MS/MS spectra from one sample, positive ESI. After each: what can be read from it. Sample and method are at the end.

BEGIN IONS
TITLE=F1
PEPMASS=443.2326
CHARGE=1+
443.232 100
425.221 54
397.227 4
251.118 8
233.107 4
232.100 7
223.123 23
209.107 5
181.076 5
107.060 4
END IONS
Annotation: Peaks explained: 251.118 C16H15N2O+, 233.107 C16H13N2+, 223.123 C15H15N2+, 209.107 C14H13N2+, 181.076 C12H9N2+, 107.060 C6H7N2+. Ion formula C28H31N2O3+; adduct and structure open. Observed at 5.0 min.

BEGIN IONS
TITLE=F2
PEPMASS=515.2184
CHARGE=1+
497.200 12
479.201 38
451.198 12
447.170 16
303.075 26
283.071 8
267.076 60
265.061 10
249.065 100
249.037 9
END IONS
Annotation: No confident match or formula. Observed at 5.1 min.

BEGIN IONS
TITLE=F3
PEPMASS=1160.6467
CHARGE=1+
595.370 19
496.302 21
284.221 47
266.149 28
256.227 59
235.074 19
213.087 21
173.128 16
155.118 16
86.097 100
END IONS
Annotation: Low-mass fragments fit 173.128 C8H17N2O2+, 155.118 C8H15N2O+, 86.097 C5H12N+. Observed at 5.2 min.

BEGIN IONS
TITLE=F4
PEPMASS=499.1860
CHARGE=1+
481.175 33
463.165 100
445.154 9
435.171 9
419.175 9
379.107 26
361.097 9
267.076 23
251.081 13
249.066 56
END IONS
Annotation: Neutral losses: H2O to 481.175. Peaks explained: 481.175 C29H25N2O5+, 463.165 C29H23N2O4+, 267.076 C15H11N2O3+, 249.066 C15H9N2O2+. C29H27N2O6+; most likely C29H26N2O6 as [M+H]+. No structure assigned. (p = 0.80). Observed at 5.0 min.

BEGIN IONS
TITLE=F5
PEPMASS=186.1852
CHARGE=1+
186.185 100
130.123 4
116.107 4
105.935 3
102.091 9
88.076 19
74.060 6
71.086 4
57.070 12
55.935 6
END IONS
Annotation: Neutral losses: C4H8 to 130.123. Assigned ions: 102.091 C5H12NO+, 88.076 C4H10NO+, 57.070 C4H9+. [M+H]+ of C11H23NO; probably undecanamide, CCCCCCCCCCC(N)=O or a near isomer. Class: Fatty Acyls. (p = 0.71). Observed at 4.8 min.
Ranked candidates for C11H23NO [M+H]+: undecanamide, CCCCCCCCCCC(N)=O (0.71); something else (0.29)

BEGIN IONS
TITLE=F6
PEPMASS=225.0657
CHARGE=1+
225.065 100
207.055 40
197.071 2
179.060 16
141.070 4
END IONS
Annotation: Neutral losses: H2O to 207.055, CH2O2 to 179.060. Fragments: 207.055 C13H7N2O+, 197.071 C12H9N2O+, 179.060 C12H7N2+, 141.070 C11H9+. Likely phenazine-1-carboxylic acid, O=C(O)c1cccc2nc3ccccc3nc12 (C13H8N2O2, [M+H]+). Class: Diazanaphthalenes. (p = 0.90). Observed at 5.1 min.
Ranked candidates for C13H8N2O2 [M+H]+: phenazine-1-carboxylic acid, O=C(O)c1cccc2nc3ccccc3nc12 (0.90); something else (0.10)

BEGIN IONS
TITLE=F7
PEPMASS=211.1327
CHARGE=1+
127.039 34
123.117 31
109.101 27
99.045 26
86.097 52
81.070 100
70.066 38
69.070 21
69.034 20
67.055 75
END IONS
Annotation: Low-mass fragments fit 127.039 C6H7O3+, 123.117 C9H15+, 86.097 C5H12N+, 81.070 C6H9+, 67.055 C5H7+. Observed at 4.9 min.

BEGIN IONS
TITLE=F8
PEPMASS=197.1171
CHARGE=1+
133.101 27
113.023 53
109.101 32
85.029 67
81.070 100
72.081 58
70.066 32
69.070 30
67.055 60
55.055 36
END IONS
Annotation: Neutral losses: CH2O2 + H2O to 133.101. Low-mass fragments fit 113.023 C5H5O3+, 109.101 C8H13+, 85.029 C4H5O2+, 81.070 C6H9+, 72.081 C4H10N+. Observed at 4.9 min.

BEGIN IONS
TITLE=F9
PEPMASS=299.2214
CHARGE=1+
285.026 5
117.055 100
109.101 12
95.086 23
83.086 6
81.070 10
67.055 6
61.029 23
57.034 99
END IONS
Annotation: Peaks explained: 117.055 C5H9O3+, 95.086 C7H11+, 61.029 C2H5O2+, 57.034 C3H5O+. C17H31O4+; most likely C17H30O4 as [M+H]+. No structure assigned. (p = 0.89). Observed at 4.8 min.
Ranked candidates for C17H30O4 [M+H]+: CC(=O)OCC1COC2(CCCCCCCCCCC2)O1 (in silico) (0.13); something else (0.87)

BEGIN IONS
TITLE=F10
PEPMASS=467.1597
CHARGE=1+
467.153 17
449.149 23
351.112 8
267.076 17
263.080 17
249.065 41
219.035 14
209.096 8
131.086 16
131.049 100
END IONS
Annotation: Tentative composition C28H23N2O5+. (p = 0.64). Observed at 5.1 min.

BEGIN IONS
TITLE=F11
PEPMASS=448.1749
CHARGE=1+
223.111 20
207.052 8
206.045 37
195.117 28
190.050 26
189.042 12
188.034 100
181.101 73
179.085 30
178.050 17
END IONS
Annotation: Assigned ions: 206.045 C10H8NO4+, 195.117 C15H15+, 190.050 C10H8NO3+, 188.034 C10H6NO3+, 181.101 C14H13+, 179.085 C14H11+. Tentative composition C26H26NO6+. (p = 0.76). Observed at 5.2 min.

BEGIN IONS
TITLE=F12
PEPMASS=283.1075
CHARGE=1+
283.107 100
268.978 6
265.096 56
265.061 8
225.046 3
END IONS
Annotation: Neutral losses: H2O to 265.096. C16H15N2O3+; most likely C16H14N2O3 as [M+H]+. No structure assigned. Observed at 5.1 min.

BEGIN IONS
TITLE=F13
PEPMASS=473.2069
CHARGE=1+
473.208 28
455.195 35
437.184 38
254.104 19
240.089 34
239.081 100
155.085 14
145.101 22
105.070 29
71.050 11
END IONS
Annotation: Assigned ions: 239.081 C14H11N2O2+, 105.070 C8H9+. C28H29N2O5+; most likely C28H28N2O5 as [M+H]+. No structure assigned. (p = 0.77). Observed at 4.8 min.

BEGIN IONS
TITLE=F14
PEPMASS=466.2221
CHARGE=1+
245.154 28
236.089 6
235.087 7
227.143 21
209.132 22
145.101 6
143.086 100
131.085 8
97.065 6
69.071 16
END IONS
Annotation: Ranked ion formulas (unconfirmed): C27H32NO6+ (68% of fragment height). The first would be C27H31NO6 as [M+H]+. If C27H32NO6+: fragment formulas: 245.154 C16H21O2+, 227.143 C16H19O+, 209.132 C16H17+, 143.086 C11H11+. Observed at 4.6 min.

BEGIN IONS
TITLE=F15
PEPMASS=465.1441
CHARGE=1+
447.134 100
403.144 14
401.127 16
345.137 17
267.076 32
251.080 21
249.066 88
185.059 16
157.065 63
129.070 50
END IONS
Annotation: Neutral losses: H2O to 447.134. Assigned ions: 447.134 C28H19N2O4+, 249.066 C15H9N2O2+, 157.065 C11H9O+. Tentative composition C28H21N2O5+. (p = 0.58). Observed at 4.9 min.

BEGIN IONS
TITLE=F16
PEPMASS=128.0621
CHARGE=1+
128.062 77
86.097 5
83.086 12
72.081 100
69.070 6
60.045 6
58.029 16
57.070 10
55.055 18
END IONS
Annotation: No annotation. Observed at 5.3 min.

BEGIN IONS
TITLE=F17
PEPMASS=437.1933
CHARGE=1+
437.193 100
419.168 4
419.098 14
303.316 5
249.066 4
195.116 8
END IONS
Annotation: Tentative composition C24H30NaO6+. A better scan would help confirm this. Observed at 5.2 min.

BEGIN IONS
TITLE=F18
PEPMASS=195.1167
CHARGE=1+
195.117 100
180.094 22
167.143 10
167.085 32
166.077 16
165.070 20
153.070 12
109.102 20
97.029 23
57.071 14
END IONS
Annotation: Neutral losses: C2H4 to 167.085, C3H6 to 153.070. Fragment formulas: 167.085 C13H11+, 165.070 C13H9+. Tentative composition C15H15+. (p = 0.64). Observed at 4.5 min.

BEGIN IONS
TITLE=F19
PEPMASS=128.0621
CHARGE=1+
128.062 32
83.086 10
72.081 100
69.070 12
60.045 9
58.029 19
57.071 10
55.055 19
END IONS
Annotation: No confident match or formula. Observed at 4.8 min.

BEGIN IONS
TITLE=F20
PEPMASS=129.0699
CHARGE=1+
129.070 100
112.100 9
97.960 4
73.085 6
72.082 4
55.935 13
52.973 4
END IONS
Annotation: Tentative composition C10H9+. May be an in-source fragment. Observed at 4.6 min.

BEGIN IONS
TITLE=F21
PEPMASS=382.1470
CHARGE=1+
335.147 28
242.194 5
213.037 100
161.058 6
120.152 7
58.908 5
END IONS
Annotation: Ranked ion formulas (unconfirmed): C16H25NNaO8+ (71% of fragment height); C22H24NO3S+ (62% of fragment height). Observed at 5.0 min.

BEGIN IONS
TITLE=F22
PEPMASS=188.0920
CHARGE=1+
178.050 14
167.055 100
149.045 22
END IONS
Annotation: Reads as siloxane background ion. (p = 0.95). Observed at 5.0 min.

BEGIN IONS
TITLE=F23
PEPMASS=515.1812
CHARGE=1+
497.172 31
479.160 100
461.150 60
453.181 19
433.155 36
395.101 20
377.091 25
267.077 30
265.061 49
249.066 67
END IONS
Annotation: Neutral losses: H2O to 497.172, 3 H2O to 461.150. Assigned ions: 497.172 C29H25N2O6+, 479.160 C29H23N2O5+, 461.150 C29H21N2O4+, 433.155 C28H21N2O3+, 265.061 C15H9N2O3+, 249.066 C15H9N2O2+. Tentative composition C29H27N2O7+. (p = 0.77). Observed at 4.7 min.

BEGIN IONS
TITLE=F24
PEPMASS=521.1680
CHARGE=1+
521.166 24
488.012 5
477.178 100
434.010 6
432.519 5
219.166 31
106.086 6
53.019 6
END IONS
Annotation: Neutral losses: CO2 to 477.178. C29H26N2NaO6+; most likely C29H26N2O6 as [M+Na]+. No structure assigned. This ion alone may not settle the call. (p = 0.76). Observed at 4.9 min.

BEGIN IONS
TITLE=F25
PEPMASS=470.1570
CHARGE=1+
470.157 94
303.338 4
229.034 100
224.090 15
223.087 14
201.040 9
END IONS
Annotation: Tentative composition C26H25NNaO6+. This ion alone may not settle the call. (p = 0.75). Observed at 5.2 min.

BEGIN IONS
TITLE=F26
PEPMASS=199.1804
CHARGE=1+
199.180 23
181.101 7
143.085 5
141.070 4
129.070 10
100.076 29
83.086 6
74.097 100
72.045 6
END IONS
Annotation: Peaks explained: 100.076 C5H10NO+, 83.086 C6H11+, 74.097 C4H12N+, 72.045 C3H6NO+. Tentatively 3-cyclohexyl-1,1-diethylurea, CCN(CC)C(=O)NC1CCCCC1 or a related isomer (C11H22N2O, [M+H]+). Class: Organic carbonic acids and derivatives. (p = 0.50). Observed at 4.6 min.
Ranked candidates for C11H22N2O [M+H]+: 3-cyclohexyl-1,1-diethylurea, CCN(CC)C(=O)NC1CCCCC1 (0.36); something else (0.64)

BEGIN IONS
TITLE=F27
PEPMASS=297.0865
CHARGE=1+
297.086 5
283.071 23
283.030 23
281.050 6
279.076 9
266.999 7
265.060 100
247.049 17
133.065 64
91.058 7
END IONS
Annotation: Neutral losses: CH4O to 265.060. Ranked ion formulas (unconfirmed): C16H13N2O4+ (48% of fragment height); C13H17ClF3O2+ (55% of fragment height). The first would be C16H12N2O4 as [M+H]+. Observed at 4.6 min.

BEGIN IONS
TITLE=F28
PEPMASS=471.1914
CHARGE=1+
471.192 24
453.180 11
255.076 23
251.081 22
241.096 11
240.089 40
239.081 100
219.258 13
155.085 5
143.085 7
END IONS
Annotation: Main product ions: 255.076 C14H11N2O3+, 251.081 C15H11N2O2+, 239.081 C14H11N2O2+. C28H27N2O5+; most likely C28H26N2O5 as [M+H]+. No structure assigned. (p = 0.73). Observed at 4.8 min.

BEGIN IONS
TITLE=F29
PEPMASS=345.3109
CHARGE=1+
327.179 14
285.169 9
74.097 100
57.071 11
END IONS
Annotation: Tentative composition C19H41N2O3+. (p = 0.52). Observed at 5.0 min.

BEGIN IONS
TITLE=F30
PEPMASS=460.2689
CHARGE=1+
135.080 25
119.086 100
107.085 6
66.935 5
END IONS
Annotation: Tentative composition C26H38NO6+. A better scan would help confirm this. (p = 0.77). Observed at 5.0 min.

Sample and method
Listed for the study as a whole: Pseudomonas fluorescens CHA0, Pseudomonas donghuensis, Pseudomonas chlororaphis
Acquired on: Q Exactive HF
Preparation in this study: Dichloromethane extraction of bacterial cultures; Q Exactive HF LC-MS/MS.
Extract: dichloromethane
Title: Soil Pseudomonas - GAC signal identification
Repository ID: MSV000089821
